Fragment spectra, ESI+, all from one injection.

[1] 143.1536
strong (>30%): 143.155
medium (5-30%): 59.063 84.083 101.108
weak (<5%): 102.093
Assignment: Likely formula C8H18N2 ([M+H]+, ion C8H19N2+). RT 7.8 min.

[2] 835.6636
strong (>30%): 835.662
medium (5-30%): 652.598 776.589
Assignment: Lipid SM 42:2;O2 (C47H93N2O6P, [M+Na]+); chains and positions are not fixed. (p = 0.95). RT 7.8 min.
Peak assignments: 776.589 C44H84NNaO6P+ | 835.662 C47H93N2NaO6P+ (precursor)

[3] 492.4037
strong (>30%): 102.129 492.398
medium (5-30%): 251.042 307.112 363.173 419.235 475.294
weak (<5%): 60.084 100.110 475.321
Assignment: Best ion formula, uncertain: C28H55NNaO4+. Another ion of the same compound would help confirm this. (p = 0.65). RT 7.9 min.
Peak assignments: 102.129 C6H16N+ | 492.398 C28H55NNaO4+ (precursor)

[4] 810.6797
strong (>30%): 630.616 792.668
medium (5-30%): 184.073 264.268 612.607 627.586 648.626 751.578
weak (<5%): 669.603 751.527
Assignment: Tentatively the lipid HexCer 42:2;O2 (C48H91NO8, [M+H]+). (p = 0.55). RT 7.9 min.
Peak assignments: 184.073 C9H12O4+• | 264.268 C18H34N+ | 612.607 C42H78NO+ | 630.616 C42H80NO2+ | 648.626 C42H82NO3+ | 792.668 C48H90NO7+

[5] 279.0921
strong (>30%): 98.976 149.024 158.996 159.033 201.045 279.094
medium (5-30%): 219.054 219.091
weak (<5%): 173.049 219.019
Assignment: Ion formula C18H16OP+; adduct and structure open. Some main peaks are unassigned, so the spectrum may be mixed. RT 7.9 min.

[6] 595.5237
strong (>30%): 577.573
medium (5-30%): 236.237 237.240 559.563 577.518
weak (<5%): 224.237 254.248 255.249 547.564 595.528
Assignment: Best ion formula, uncertain: C37H71O5+. Some main peaks are unassigned, so the spectrum may be mixed. RT 8.0 min.

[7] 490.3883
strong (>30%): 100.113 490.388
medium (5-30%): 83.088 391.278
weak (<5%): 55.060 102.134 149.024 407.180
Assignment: Best ion formula, uncertain: C30H52NO4+. This scan alone may not settle the call. RT 8.0 min.

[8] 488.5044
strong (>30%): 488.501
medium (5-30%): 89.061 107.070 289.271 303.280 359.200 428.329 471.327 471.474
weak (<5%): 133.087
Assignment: Best ion formula, uncertain: C30H66NO3+. RT 8.1 min.

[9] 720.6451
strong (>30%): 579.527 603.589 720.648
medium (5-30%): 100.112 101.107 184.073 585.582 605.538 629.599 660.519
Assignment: Best ion formula, uncertain: C45H86NO5+. This scan alone may not settle the call. (p = 0.69). RT 8.1 min.
Peak assignments: 100.112 C6H14N+ | 184.073 C9H12O4+• | 585.582 C37H77O4+ | 603.589 C44H75+ | 605.538 C38H71NO4+• | 720.648 C45H86NO5+ (precursor)

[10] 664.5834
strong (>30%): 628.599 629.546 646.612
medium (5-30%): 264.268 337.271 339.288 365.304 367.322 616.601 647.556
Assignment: Best ion formula, uncertain: C41H78NO5+. This scan alone may not settle the call. RT 8.2 min.

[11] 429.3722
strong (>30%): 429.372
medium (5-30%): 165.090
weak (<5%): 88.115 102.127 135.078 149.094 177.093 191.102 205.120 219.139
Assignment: Ion formula C29H49O2+; adduct and structure open. This scan alone may not settle the call. RT 8.4 min.

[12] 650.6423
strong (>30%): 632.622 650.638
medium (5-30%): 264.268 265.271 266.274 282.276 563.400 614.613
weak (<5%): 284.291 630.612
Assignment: Ion formula C42H84NO3+; adduct and structure open. This scan alone may not settle the call. Some main peaks are unassigned, so the spectrum may be mixed. RT 8.4 min.

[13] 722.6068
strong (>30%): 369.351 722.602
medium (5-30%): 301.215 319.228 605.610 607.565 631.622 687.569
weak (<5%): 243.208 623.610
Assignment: Likely the lipid CE 20:4;O2 (C47H76O4, [M+NH4]+). (p = 0.89). RT 8.5 min.
Peak assignments: 301.215 C20H29O2+ | 319.228 C20H31O3+ | 369.351 C27H45+ | 607.565 C39H75O4+ | 631.622 C46H79+ | 687.569 C47H75O3+ | 722.602 C47H80NO4+ (precursor)

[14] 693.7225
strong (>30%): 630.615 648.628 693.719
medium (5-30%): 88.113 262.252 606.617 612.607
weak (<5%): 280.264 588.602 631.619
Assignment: Likely inorganic or metal-containing ion. This scan alone may not settle the call. (p = 0.78). RT 8.5 min.

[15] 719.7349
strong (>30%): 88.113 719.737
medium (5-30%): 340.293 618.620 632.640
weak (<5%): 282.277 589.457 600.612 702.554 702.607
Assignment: Small ions: 88.113 C5H14N+. Candidate ion formulas, none certain: C47H95N2O2+, score 0.12. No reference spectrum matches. RT 8.6 min.

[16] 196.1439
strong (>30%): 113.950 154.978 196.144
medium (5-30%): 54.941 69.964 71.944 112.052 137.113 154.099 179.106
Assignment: Best ion formula, uncertain: C10H18N3O+. Another ion of the same compound would help confirm this. Some main peaks are unassigned, so the spectrum may be mixed. RT 8.6 min.

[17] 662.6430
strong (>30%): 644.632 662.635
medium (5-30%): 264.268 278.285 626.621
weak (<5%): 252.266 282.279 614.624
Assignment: Tentatively the lipid Cer 43:2;O2 (C43H83NO3, [M+H]+). (p = 0.58). RT 8.6 min.
Peak assignments: 264.268 C18H34N+ | 278.285 C19H36N+ | 282.279 C18H36NO+ | 626.621 C43H80NO+ | 644.632 C43H82NO2+

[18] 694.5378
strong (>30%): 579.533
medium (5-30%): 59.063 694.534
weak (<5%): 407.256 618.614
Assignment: Ion formula C37H77NO8P+; adduct and structure open. This scan alone may not settle the call. RT 8.6 min.

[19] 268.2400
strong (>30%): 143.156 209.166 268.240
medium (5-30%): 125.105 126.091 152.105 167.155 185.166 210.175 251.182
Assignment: Neutral losses: C3H9N to 209.166. Small ions: 167.155 C10H19N2+. Formula: undetermined. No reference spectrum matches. RT 8.7 min.

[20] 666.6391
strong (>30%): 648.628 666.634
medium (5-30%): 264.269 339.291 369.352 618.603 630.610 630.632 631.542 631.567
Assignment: Neutral losses: H2O to 648.628. Candidate ion formulas, none certain: C42H84NO4+, score 0.95. Top candidate: [M+H]+ of C42H83NO4. Under C42H84NO4+: main product ions: 648.628 C42H82NO3+, 339.291 C21H39O3+, 264.269 C18H34N+. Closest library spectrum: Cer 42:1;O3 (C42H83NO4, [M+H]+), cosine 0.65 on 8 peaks; too weak to name it. RT 8.7 min.

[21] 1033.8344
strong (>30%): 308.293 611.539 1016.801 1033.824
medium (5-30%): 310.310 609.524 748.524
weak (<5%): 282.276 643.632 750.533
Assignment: Best ion formula, uncertain: C61H114N2O8P+. (p = 0.65). RT 8.7 min.
Peak assignments: 308.293 C20H38NO+ | 310.310 C20H40NO+ | 748.524 C43H75NO7P+ | 1016.801 C61H111NO8P+ | 1033.824 C61H114N2O8P+ (precursor)
Chance of each structure for C61H110NO8P [M+NH4]+: CCC=CCC=CCC=CCC=CCC=CCCCCCCCCCCCCCCCCCCCCCC(=O)OCC(O)COP(=O)(O)OCCNC(=O)CCCCCCCCCC=CCCCCCC (0.14) | CCCCC=CCCCCCCCCCCCCOCC(COP(=O)(O)OCCNC(=O)CCCCCCCCCC=CCCCCCC)OC(=O)CCCC=CCC=CCC=CCC=CCCCCC (0.12) | something else (0.74)

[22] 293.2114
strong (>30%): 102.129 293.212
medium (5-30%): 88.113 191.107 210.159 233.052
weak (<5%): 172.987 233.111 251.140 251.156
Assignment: Small ions: 102.129 C6H16N+, 88.113 C5H14N+. Formula: undetermined. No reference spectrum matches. RT 8.8 min.

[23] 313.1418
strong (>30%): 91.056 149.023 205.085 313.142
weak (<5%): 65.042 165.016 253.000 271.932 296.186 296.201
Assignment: [M+H]+ of C19H20O4; probably Benzyl butyl phthalate, CCCCOC(=O)c1ccccc1C(=O)OCc1ccccc1 or a near isomer. This scan alone may not settle the call. (p = 0.79). RT 8.8 min.
Peak assignments: 149.023 C8H5O3+ | 205.085 C12H13O3+ | 313.142 C19H21O4+ (precursor)
Chance of each structure for C19H20O4 [M+H]+: Benzyl butyl phthalate, CCCCOC(=O)c1ccccc1C(=O)OCc1ccccc1 (0.79) | something else (0.21)

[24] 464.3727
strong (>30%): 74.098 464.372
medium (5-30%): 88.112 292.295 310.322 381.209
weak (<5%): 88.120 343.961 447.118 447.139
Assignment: Best ion formula, uncertain: C28H50NO4+. This scan alone may not settle the call. RT 8.8 min.

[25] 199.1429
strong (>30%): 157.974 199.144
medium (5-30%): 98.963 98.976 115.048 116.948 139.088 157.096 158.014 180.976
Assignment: Neutral losses: C3H6 to 157.096. Formula: undetermined. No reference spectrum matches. RT 8.8 min.

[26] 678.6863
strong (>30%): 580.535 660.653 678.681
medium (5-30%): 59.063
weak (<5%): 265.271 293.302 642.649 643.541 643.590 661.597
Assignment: Likely inorganic or metal-containing ion. This scan alone may not settle the call. (p = 0.78). RT 8.8 min.

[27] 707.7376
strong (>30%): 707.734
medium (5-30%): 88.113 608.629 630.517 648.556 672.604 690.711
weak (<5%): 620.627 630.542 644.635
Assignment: Neutral losses: NH3 to 690.711. Small ions: 88.113 C5H14N+. Formula: undetermined. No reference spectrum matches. RT 8.8 min.

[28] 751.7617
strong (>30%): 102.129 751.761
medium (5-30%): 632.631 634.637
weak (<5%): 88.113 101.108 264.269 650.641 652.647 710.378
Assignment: Small ions: 102.129 C6H16N+, 101.108 C5H13N2+. Candidate ion formulas, none certain: C48H99N2O3+, score 0.16. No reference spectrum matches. RT 8.9 min.

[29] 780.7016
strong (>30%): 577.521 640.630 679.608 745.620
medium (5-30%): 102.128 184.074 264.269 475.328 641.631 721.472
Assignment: Ion formula C48H94NO6+; adduct and structure open. RT 9.2 min.

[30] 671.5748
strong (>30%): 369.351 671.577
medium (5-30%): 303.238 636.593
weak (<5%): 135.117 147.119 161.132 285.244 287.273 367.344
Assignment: Likely the lipid CE 20:5 (C47H74O2, [M+H]+). This scan alone may not settle the call. (p = 0.71). RT 9.2 min.
Peak assignments: 161.132 C12H17+ | 369.351 C27H45+ | 671.577 C47H75O2+ (precursor)

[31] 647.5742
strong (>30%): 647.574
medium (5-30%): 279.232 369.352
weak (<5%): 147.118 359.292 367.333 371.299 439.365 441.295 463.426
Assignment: Likely formula C45H74O2 ([M+H]+, ion C45H75O2+). This scan alone may not settle the call. (p = 0.71). RT 9.3 min.
Peak assignments: 147.118 C11H15+ | 279.232 C18H31O2+ | 369.352 C27H45+ | 647.574 C45H75O2+ (precursor)

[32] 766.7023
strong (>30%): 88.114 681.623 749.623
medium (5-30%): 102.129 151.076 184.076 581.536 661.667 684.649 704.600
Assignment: Small ions: 151.076 C9H11O2+, 102.129 C6H16N+. Formula: undetermined. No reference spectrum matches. RT 9.3 min.

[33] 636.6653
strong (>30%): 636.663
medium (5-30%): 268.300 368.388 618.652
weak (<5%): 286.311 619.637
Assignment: Tentatively N-[(2S,3R)-3-hydroxyoctadecan-2-yl]tetracosanamide, CCCCCCCCCCCCCCCCCCCCCCCC(=O)NC(C)C(O)CCCCCCCCCCCCCCC or a related isomer (C42H85NO2, [M+H]+). (p = 0.53). RT 9.3 min.
Peak assignments: 268.300 C18H38N+ | 286.311 C18H40NO+ | 368.388 C24H50NO+ | 618.652 C42H84NO+ | 619.637 C42H83O2+ | 636.663 C42H86NO2+ (precursor)
Chance of each structure for C42H85NO2 [M+H]+: N-[(2S,3R)-3-hydroxyoctadecan-2-yl]tetracosanamide, CCCCCCCCCCCCCCCCCCCCCCCC(=O)NC(C)C(O)CCCCCCCCCCCCCCC (0.53) | N-(1-hydroxyoctadecan-2-yl)tetracosanamide, CCCCCCCCCCCCCCCCCCCCCCCC(=O)NC(CO)CCCCCCCCCCCCCCCC (0.05) | something else (0.42)

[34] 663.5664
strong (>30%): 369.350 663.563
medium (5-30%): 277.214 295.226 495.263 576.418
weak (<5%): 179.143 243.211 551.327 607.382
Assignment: Candidate ion formulas, none certain: C40H75N2O5+, score 0.39. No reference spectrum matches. RT 9.4 min.

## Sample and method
Source: Homo sapiens
Run details: treatment: peak exercise; material: plasma; method: reversed-phase LC-MS, positive mode, QTOF; clinical group: scleroderma, high risk, borderline pulmonary pressures
Project: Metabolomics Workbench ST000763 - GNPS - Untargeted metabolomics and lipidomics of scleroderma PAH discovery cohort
